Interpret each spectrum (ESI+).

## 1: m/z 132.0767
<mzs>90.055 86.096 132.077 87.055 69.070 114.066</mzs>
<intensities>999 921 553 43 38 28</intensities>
<label>"C3H8NO2+ loss of CH2N2" "" "C4H10N3O2+ precursor" "C3H7N2O+ loss of CH3NO" "" ""</label>
Identity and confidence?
[M+H]+ of C4H9N3O2, probably Creatine, CN(CC(=O)O)C(=N)N. Estimated probability 0.87. Elutes at 0.8 min.
Chance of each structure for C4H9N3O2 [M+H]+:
Creatine, CN(CC(=O)O)C(=N)N 0.87
other 0.13

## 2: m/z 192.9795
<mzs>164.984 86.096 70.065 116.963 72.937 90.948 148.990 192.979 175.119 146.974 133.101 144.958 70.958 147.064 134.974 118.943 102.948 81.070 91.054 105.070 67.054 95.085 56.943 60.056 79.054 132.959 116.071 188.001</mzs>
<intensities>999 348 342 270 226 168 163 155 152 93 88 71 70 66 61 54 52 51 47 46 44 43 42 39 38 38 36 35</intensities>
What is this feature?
Likely iron adduct ion: FeC4H9O5+. Estimated probability 0.93. Elutes at 0.9 min.

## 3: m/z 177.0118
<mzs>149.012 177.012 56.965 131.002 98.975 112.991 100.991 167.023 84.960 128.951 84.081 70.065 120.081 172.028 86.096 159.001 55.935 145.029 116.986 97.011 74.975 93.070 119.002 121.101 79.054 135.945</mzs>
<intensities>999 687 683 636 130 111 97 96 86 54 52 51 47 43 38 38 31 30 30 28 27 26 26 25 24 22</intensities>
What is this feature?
Composition C8H5N2OS+; not identified further. May be an in-source fragment. Much of the strong signal is not assigned to this ion. Elutes at 0.9 min.

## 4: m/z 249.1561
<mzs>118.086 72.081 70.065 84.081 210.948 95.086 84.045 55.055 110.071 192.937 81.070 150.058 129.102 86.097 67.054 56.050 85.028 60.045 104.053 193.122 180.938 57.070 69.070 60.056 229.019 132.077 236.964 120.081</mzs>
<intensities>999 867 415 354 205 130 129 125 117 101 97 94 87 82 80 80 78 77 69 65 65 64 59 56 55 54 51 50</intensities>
<label>"C5H12NO2+ loss of C7H10NNa" "C4H10N+ loss of C8H12NNaO2" "C4H8N+ loss of C8H14NNaO2" "C5H10N+ loss of C7H12NNaO2" "" "C7H11+ loss of C5H11N2NaO2" "C4H6NO+ loss of C8H16NNaO" "C4H7+ loss of C8H15N2NaO2" "" "" "C6H9+ loss of C6H13N2NaO2" "" "C6H13N2O+ loss of C6H9NaO" "C5H12N+ loss of C7H10NNaO2" "C5H7+ loss of C7H15N2NaO2" "C3H6N+ loss of C9H16NNaO2" "C4H5O2+ loss of C8H17N2Na" "C2H6NO+ loss of C10H16NNaO" "" "C12H17O2+ loss of H5N2Na" "" "C4H9+ loss of C8H13N2NaO2" "C5H9+ loss of C7H13N2NaO2" "" "" "" "" "C8H10N+ loss of C4H12NNaO2"</label>
Annotation?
Ion formula probably C12H22N2NaO2+. This scan alone may not settle the call. Estimated probability 0.81. Elutes at 0.9 min.

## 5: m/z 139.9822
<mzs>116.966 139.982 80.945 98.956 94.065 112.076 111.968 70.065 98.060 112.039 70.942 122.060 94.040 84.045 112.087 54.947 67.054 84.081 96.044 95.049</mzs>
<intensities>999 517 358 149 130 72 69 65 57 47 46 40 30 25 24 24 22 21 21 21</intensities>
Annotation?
Likely inorganic or metal-containing ion. Estimated probability 0.80. Elutes at 0.9 min.

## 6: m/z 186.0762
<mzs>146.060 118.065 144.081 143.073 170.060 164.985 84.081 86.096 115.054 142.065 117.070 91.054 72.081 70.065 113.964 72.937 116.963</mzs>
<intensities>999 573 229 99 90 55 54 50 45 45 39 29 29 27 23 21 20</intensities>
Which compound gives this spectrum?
Composition C8H12NO4+; not identified further. This scan alone may not settle the call. Much of the strong signal is not assigned to this ion. Elutes at 0.9 min.

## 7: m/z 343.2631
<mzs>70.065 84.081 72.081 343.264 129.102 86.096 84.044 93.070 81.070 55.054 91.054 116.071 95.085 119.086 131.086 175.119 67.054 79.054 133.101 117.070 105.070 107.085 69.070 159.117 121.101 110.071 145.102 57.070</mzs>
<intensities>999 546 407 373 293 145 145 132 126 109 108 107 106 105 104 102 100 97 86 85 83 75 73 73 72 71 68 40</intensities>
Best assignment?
Fragments with one fitting formula: 159.117 C12H15+, 145.102 C11H13+, 133.101 C10H13+, 131.086 C10H11+, 129.102 C6H13N2O+, 121.101 C9H13+, 119.086 C9H11+, 117.070 C9H9+, 116.071 C5H10NO2+, 110.071 C5H8N3+, 107.085 C8H11+, 105.070 C8H9+, 95.085 C7H11+, 93.070 C7H9+, 91.054 C7H7+, 86.096 C5H12N+, 84.081 C5H10N+, 84.044 C4H6NO+, 81.070 C6H9+, 79.054 C6H7+, 72.081 C4H10N+, 70.065 C4H8N+, 69.070 C5H9+, 67.054 C5H7+, 55.054 C4H7+. Elutes at 0.9 min.

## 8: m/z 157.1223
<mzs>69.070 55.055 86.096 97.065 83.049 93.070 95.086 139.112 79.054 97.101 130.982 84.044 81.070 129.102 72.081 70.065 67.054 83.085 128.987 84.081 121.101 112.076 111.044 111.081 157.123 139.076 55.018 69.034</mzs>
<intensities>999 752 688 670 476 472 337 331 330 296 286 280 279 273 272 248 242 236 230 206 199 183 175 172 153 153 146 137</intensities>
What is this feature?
Neutral losses: H2O to 139.112, 2 H2O to 121.101, C2H6O to 111.081, C2H4O2 to 97.101. Fragments with one fitting formula: 139.112 C9H15O+, 129.102 C6H13N2O+, 112.076 C6H10NO+, 111.081 C7H11O+, 97.101 C7H13+, 97.065 C6H9O+, 95.086 C7H11+, 86.096 C5H12N+, 84.081 C5H10N+, 84.044 C4H6NO+, 83.085 C6H11+, 83.049 C5H7O+, 81.070 C6H9+, 69.070 C5H9+, 69.034 C4H5O+, 67.054 C5H7+, 55.055 C4H7+, 55.018 C3H3O+. Elutes at 1.0 min.

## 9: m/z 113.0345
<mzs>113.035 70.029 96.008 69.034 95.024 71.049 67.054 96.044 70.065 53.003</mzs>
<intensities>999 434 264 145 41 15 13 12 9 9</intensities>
<label>"C4H5N2O2+ precursor" "C3H4NO+ loss of HNCO" "C4H2NO2+ loss of NH3" "" "C4H3N2O+ loss of H2O" "" "" "" "" ""</label>
Identity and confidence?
[M+H]+ of C4H4N2O2; a weak lead is Uracil, O=c1cc[nH]c(=O)[nH]1 or something close to it. Estimated probability 0.58. Elutes at 1.0 min.
Chance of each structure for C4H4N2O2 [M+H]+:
Uracil, O=c1cc[nH]c(=O)[nH]1 0.44
other 0.56

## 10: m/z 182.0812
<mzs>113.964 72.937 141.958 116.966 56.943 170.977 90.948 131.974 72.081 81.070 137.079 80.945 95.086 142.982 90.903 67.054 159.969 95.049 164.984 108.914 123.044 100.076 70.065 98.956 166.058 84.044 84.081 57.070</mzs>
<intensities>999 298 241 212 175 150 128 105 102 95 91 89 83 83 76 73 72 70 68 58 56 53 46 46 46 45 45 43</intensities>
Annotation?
Ion formula probably C9H12NO3+. This scan alone may not settle the call. Much of the strong signal is not assigned to this ion. Elutes at 1.0 min.

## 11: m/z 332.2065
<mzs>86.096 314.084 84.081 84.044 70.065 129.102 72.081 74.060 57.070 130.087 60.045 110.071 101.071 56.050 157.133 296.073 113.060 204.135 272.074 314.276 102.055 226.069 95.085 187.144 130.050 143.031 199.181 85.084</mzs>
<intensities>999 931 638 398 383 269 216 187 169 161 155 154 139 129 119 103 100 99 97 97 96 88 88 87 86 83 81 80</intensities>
<label>"C5H12N+" "" "C5H10N+" "C4H6NO+" "C4H8N+" "" "C4H10N+" "C3H8NO+" "C4H9+" "C6H12NO2+" "C2H6NO+" "" "" "C3H6N+" "" "" "C6H9O2+" "" "" "" "C4H8NO2+" "" "C7H11+" "" "C5H8NO3+" "" "" ""</label>
Identity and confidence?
C16H30NO6+; most likely C16H29NO6 as [M+H]+. No structure assigned. Estimated probability 0.80. Elutes at 1.0 min.
Chance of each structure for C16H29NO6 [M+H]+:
3-hydroxyundecanoyl glutamic acid, CCCCCCCCC(O)CC(=O)NC(CCC(=O)O)C(=O)O (in silico) 0.16
other 0.84

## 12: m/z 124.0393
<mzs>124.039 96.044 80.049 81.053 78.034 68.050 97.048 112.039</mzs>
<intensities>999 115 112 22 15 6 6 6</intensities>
<label>"C6H6NO2+ precursor" "C5H6NO+ loss of CO" "C5H6N+ loss of CO2" "" "C5H4N+ loss of CH2O2" "C4H6N+ loss of C2O2" "" ""</label>
Identity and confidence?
Likely nicotinic acid, O=C(O)c1cccnc1 or a close isomer (C6H5NO2, [M+H]+). Estimated probability 0.74. Elutes at 1.0 min.
Chance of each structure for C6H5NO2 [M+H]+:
nicotinic acid, O=C(O)c1cccnc1 0.38
Isonicotinic acid, O=C(O)c1ccncc1 0.07
1,4-dihydrofuro[3,4-b]pyrrol-6-one, O=C1OCc2cc[nH]c21 0.03
other 0.52

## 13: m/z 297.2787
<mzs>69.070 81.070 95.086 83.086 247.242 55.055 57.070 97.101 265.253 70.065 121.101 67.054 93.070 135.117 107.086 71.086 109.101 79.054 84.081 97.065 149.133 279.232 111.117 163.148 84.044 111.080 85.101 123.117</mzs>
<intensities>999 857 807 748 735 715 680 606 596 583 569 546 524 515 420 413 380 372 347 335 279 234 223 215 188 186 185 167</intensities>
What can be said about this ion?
Neutral losses: CH4O to 265.253. Fragments with one fitting formula: 123.117 C9H15+, 111.117 C8H15+, 111.080 C7H11O+, 109.101 C8H13+, 97.101 C7H13+, 97.065 C6H9O+, 95.086 C7H11+, 93.070 C7H9+, 85.101 C6H13+, 84.081 C5H10N+, 84.044 C4H6NO+, 83.086 C6H11+, 81.070 C6H9+, 79.054 C6H7+, 71.086 C5H11+, 70.065 C4H8N+, 69.070 C5H9+, 67.054 C5H7+, 57.070 C4H9+, 55.055 C4H7+. Elutes at 1.1 min.

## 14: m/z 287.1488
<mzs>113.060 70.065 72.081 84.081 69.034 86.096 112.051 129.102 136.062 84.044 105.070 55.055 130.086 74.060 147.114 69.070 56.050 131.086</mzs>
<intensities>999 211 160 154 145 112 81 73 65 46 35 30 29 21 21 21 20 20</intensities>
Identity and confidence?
Fragments with one fitting formula: 136.062 C5H6N5+, 129.102 C6H13N2O+, 113.060 C6H9O2+, 112.051 C4H6N3O+, 86.096 C5H12N+, 84.081 C5H10N+, 72.081 C4H10N+, 70.065 C4H8N+, 69.034 C4H5O+. Elutes at 1.1 min.

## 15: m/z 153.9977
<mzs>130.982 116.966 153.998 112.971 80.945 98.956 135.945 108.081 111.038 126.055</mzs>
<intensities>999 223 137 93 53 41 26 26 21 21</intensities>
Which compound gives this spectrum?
Likely inorganic or metal-containing ion. Estimated probability 0.80. Elutes at 1.1 min.

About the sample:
Organism or sample type: Mus musculus
Instrument: Q Exactive
Preparation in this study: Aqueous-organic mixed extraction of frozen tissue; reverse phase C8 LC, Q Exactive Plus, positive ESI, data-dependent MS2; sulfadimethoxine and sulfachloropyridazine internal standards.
Treatment: Trypanosoma cruzi infection
Material: large intestine tissue
Health: Chagas disease
Time: 89 days post infection
Method: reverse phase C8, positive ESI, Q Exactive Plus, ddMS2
Setting: 7.5 cm from anus
Project: Mice GIMap Large-Intestine Positive
Accession: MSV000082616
